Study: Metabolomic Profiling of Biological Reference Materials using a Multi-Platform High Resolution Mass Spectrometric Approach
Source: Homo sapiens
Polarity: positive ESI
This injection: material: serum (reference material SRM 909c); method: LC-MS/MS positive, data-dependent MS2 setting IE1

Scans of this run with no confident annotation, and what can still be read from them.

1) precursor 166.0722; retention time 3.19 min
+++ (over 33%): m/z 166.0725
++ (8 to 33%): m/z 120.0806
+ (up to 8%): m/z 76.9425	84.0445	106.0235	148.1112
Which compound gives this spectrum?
Best ion formula, uncertain: C6H8N5O+.

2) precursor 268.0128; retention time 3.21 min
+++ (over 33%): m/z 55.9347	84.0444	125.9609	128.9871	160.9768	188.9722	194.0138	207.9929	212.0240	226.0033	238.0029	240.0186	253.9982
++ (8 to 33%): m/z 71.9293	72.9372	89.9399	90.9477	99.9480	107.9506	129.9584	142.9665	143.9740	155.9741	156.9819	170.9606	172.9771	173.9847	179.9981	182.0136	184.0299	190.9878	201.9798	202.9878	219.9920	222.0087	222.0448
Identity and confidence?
Precursor loses CO to 240.0186, C2H2O to 226.0033, C2H4O2 to 207.9929, C2H2O3 to 194.0138. Low-mass fragments fit 84.0444 C4H6NO+. Commonly read as 84.0444 (glutamate or glutamine fragment), though other structures fit. Formula candidates: C9H12Cl2NO4+ (score 0.23, explains 78%). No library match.

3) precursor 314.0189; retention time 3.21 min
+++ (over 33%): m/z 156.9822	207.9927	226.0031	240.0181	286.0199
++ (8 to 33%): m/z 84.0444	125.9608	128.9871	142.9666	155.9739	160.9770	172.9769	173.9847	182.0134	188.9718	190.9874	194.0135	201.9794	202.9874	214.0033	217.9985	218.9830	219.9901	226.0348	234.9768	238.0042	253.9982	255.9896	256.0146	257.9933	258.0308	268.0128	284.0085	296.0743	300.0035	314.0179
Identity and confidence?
Reads as iron adduct ion (FeC10H14N2O6+).

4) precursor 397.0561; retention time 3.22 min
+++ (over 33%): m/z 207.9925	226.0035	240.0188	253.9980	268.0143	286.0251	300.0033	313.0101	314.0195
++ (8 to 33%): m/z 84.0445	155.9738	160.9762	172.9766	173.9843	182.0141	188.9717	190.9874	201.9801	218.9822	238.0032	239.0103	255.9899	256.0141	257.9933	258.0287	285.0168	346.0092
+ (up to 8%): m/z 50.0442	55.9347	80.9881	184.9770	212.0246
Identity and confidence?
Precursor loses C5H7NO3 to 268.0143. Low-mass fragments fit 84.0445 C4H6NO+. Commonly read as 84.0445 (glutamate or glutamine fragment), though other structures fit. No formula scored well. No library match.

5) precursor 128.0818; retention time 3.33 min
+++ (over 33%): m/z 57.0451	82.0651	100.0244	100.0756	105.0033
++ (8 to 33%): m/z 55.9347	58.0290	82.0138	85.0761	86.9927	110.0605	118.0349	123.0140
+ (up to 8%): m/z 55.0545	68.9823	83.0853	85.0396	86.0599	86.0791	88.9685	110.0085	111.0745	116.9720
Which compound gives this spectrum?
Best ion formula, uncertain: C5H10N3O+.

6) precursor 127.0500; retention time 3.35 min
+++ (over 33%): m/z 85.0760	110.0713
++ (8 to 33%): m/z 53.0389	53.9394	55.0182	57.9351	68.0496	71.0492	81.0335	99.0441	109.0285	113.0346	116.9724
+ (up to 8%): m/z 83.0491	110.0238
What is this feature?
C5H7N2O2+; most likely C5H6N2O2 as [M+H]+. No structure assigned.

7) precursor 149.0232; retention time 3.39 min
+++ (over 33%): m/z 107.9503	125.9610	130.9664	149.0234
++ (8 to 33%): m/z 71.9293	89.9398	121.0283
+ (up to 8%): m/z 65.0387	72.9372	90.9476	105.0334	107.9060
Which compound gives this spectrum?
Likely inorganic or metal-containing ion.

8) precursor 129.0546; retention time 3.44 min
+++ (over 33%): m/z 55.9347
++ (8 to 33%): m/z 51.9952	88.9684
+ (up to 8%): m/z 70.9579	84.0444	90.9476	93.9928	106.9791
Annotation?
Best ion formula, uncertain: C6H9O3+. Much of the strong signal is not assigned to this ion.

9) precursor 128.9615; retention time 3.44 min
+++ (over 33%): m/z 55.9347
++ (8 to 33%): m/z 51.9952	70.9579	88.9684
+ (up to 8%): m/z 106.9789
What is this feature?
Likely inorganic or metal-containing ion.

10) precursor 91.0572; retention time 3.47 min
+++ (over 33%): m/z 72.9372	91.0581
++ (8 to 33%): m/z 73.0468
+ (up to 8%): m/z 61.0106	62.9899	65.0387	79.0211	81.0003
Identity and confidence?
Precursor loses H2O to 73.0468. No formula scored well. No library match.

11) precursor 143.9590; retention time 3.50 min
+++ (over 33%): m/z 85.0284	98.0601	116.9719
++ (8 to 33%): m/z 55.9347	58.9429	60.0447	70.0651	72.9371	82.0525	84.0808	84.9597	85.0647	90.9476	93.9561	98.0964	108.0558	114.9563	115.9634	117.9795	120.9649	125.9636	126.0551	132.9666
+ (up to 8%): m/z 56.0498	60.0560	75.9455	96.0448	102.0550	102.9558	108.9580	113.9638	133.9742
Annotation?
Likely inorganic or metal-containing ion.

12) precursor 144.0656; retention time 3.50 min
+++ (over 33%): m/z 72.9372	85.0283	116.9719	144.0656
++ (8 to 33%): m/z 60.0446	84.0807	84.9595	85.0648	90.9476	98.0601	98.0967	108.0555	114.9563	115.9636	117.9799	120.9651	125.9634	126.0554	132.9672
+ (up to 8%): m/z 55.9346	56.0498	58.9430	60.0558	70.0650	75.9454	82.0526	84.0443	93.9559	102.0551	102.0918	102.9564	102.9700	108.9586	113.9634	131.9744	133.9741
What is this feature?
The ion is C6H10NO3+.

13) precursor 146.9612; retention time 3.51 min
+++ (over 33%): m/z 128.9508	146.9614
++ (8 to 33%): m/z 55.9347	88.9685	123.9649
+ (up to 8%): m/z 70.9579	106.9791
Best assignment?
Likely inorganic or metal-containing ion.

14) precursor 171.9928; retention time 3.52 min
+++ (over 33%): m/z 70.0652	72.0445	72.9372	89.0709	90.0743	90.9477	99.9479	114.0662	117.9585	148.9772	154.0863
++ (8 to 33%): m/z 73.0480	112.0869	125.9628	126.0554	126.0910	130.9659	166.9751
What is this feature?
No formula scored well. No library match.

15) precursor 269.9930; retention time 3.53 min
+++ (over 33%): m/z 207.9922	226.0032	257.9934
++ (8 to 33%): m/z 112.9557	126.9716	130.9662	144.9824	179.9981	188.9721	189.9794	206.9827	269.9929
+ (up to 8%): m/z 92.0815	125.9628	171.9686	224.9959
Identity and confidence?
Precursor loses CO2 to 226.0032. Formula candidates: C8H10Cl2NO5+ (score 0.08, explains 88%). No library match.

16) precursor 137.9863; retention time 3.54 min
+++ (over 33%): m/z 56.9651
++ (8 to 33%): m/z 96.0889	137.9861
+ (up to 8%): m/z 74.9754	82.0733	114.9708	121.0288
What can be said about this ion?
Reads as calcium adduct ion (CaC4H4NO2+).
